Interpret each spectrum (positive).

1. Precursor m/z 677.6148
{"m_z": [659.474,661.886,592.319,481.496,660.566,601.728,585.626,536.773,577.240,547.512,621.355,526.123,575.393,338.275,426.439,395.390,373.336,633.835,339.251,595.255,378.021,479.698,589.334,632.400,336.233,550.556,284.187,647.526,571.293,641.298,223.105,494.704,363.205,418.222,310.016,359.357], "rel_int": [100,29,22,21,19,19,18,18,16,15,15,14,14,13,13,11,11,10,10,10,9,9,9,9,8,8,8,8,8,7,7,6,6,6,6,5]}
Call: Best ion formula, uncertain: C40H82N2NaO4+. This ion alone may not settle the call. Elutes at 27.8 min.

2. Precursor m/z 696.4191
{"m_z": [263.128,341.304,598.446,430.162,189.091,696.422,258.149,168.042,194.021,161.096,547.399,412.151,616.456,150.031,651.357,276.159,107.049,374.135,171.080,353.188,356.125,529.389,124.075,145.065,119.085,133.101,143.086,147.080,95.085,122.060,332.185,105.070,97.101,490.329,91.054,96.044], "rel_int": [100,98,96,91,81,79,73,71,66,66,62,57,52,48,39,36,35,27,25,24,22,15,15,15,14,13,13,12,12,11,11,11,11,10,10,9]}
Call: Candidate ion formulas, none certain: C37H63NO9P+ 0.19. Precursor loses HPO3 to 616.456, H3PO4 to 598.446. Fragments with one fitting formula: 143.086 C11H11+, 133.101 C10H13+, 122.060 C7H8NO+, 119.085 C9H11+, 107.049 C7H7O+, 105.070 C8H9+, 97.101 C7H13+, 96.044 C5H6NO+, 95.085 C7H11+, 91.054 C7H7+. Elutes at 28.7 min.

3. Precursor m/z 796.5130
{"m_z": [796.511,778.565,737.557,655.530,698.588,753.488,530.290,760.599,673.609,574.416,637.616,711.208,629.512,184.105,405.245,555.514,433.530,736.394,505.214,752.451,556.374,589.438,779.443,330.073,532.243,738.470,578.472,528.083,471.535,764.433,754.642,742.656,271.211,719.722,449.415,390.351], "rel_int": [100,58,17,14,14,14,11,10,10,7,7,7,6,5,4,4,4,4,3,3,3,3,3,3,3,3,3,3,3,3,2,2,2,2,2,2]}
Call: Best ion formula, uncertain: C43H75NO10P+. This scan alone may not settle the call. Elutes at 28.8 min.

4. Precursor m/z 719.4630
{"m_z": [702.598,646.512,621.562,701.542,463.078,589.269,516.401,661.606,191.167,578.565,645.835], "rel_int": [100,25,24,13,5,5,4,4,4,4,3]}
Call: Best ion formula, uncertain: C42H61N4O6+. The selected precursor is its M+2 isotope peak. Elutes at 29.4 min.

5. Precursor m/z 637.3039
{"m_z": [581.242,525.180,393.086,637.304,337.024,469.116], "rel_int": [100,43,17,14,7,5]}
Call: Candidate ion formulas, none certain: C29H49O15+ 0.82. The first would be C29H48O15 as [M+H]+. Assuming C29H49O15+: peaks explained: 581.242 C25H41O15+, 525.180 C21H33O15+, 469.116 C17H25O15+, 393.086 C11H21O15+, 337.024 C7H13O15+. Precursor loses C4H8 to 581.242. Elutes at 30.2 min.

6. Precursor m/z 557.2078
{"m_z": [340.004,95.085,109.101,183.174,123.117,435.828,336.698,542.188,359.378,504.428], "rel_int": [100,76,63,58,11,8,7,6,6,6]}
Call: Fragments with one fitting formula: 123.117 C9H15+, 109.101 C8H13+, 95.085 C7H11+. Elutes at 30.7 min.

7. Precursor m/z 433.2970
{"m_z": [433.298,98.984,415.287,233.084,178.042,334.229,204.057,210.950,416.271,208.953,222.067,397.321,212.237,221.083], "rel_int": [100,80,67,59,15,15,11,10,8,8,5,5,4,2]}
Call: Precursor loses NH3 to 416.271, H2O to 415.287. Elutes at 30.8 min.

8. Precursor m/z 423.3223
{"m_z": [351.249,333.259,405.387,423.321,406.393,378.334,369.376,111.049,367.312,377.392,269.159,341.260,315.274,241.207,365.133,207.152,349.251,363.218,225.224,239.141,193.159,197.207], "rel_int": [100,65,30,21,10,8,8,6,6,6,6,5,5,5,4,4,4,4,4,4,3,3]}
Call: Best ion formula, uncertain: C27H44NaO2+. This ion alone may not settle the call. Much of the strong signal is not assigned to this ion. Elutes at 30.9 min.

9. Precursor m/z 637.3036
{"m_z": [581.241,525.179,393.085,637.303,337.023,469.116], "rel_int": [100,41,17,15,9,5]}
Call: Candidate ion formulas, none certain: C28H46N4NaO11+ 0.09. Precursor loses C4H8 to 581.241. Elutes at 31.8 min.

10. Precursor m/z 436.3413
{"m_z": [149.023,98.984,167.035,349.195,263.729,111.150,377.264,355.877,421.414,336.848,94.083,91.883], "rel_int": [100,20,11,10,7,7,7,6,6,6,6,6], "assignment": ["C8H5O3+","","C8H7O4+","","","","","","","","",""]}
Call: Likely formula C26H42O4 ([M+NH4]+, ion C26H46NO4+). Likely class: Benzene and substituted derivatives. This scan alone may not settle the call. Confidence 0.78. Elutes at 32.0 min.
Structure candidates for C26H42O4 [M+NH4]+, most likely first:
- 0.07 Dinonyl phthalate, CCCCCCCCCOC(=O)c1ccccc1C(=O)OCCCCCCCCC
- 0.03 dinonan-2-yl benzene-1,3-dicarboxylate, CCCCCCCC(C)OC(=O)c1cccc(C(=O)OC(C)CCCCCCC)c1
- 0.90 none of these

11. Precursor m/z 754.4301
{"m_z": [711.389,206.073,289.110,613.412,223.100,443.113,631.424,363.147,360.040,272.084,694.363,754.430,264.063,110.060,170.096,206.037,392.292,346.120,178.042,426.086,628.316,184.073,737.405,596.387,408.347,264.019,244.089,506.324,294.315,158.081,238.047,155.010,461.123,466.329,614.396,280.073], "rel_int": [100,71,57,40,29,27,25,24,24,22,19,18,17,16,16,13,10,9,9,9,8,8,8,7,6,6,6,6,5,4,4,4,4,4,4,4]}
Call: Precursor loses C2H8NO4P to 613.412. Fragments with one fitting formula: 170.096 C12H12N+, 110.060 C6H8NO+. Elutes at 32.2 min.

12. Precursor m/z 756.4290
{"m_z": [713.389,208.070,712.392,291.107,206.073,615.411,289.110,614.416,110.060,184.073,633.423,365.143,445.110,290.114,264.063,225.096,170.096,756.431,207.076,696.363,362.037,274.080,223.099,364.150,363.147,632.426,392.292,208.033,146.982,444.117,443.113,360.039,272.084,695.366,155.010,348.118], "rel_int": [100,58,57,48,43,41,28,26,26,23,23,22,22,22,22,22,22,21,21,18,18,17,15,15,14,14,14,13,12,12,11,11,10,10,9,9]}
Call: Precursor loses C2H8NO4P to 615.411. Fragments with one fitting formula: 170.096 C12H12N+, 110.060 C6H8NO+. Elutes at 32.3 min.

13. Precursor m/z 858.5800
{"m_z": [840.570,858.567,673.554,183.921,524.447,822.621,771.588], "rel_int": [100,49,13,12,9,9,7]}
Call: Best ion formula, uncertain: C46H85NO11P+. This scan alone may not settle the call. Elutes at 34.7 min.

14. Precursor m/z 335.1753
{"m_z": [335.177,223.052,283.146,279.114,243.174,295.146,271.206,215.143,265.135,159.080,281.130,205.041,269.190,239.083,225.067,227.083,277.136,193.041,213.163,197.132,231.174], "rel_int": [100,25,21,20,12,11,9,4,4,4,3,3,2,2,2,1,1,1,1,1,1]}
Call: Candidate ion formulas, none certain: C20H28ClO2+ 0.25. Precursor loses C4H8 to 279.114. Elutes at 35.5 min.

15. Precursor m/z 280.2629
{"m_z": [280.263,263.237,245.226,95.086,109.101,123.117,149.132,165.164,135.117,114.091,151.148,128.107,163.148,161.132,179.179,97.101,121.101,137.132,147.117,133.101,142.123,175.148,156.138,189.164,170.154,184.169,100.076,221.226,198.185,111.117,119.085,107.086,139.111,125.096,167.143,165.127], "rel_int": [100,92,66,18,18,12,11,11,10,9,9,9,9,9,9,9,8,8,8,8,8,7,7,6,6,5,5,5,5,4,4,4,4,4,3,3], "assignment": ["C18H34NO+ (precursor)","C18H31O+","C18H29+","C7H11+","C8H13+","C9H15+","C11H17+","C12H21+","C10H15+","C6H12NO+","C11H19+","C7H14NO+","C12H19+","","C13H23+","C7H13+","C9H13+","C10H17+","C11H15+","C10H13+","C8H16NO+","","C9H18NO+","","C10H20NO+","C11H22NO+","C5H10NO+","C16H29+","C12H24NO+","C8H15+","C9H11+","C8H11+","","","",""]}
Call: Likely the lipid FA 18:2 amide (C18H33NO, [M+H]+). Confidence 0.71. Elutes at 36.7 min.

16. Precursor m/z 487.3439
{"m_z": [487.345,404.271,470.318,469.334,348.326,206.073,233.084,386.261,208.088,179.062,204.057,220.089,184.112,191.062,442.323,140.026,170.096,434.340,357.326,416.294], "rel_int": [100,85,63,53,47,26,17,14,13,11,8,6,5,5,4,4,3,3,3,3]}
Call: Candidate ion formulas, none certain: C30H48ClN2O+ 0.52. The first would be C30H47ClN2O as [M+H]+. Assuming C30H48ClN2O+: fragments: 470.318 C30H45ClNO+, 469.334 C30H46ClN2+, 442.323 C29H45ClN+, 404.271 C25H39ClNO+, 386.261 C25H37ClN+, 348.326 C23H42NO+, 233.084 C13H14ClN2+, 220.089 C13H15ClN+, 208.088 C12H15ClN+, 206.073 C12H13ClN+, 204.057 C12H11ClN+, 191.062 C12H12Cl+, 184.112 C13H14N+, 179.062 C11H12Cl+, 140.026 C7H7ClN+. Precursor loses NH3 to 470.318, H2O to 469.334. Elutes at 37.5 min.

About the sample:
Sample origin: Mus musculus
MS platform: LTQ Orbitrap Velos
Method: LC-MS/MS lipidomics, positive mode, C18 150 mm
Material: brain cortex
Strain: C57BL/6J
Treatment: wild-type West Nile virus
Extract: MPLEx chloroform/methanol, lipid phase
Time: 2 days
Data set: Mouse cortex lipidome response to West Nile Virus
Keywords: omics, lipidomics, WNV
